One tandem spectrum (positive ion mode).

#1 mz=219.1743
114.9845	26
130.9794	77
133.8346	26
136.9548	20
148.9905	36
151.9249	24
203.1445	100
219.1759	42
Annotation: Ion formula C15H23O+; adduct and structure open. This scan alone may not settle the call. Some main peaks are unassigned, so the spectrum may be mixed. Observed at 1.9 min.

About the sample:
Instrument: Thermo Fusion
Sample metadata: run type: blank
Project: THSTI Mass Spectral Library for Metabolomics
Tags: metabolomics, standards
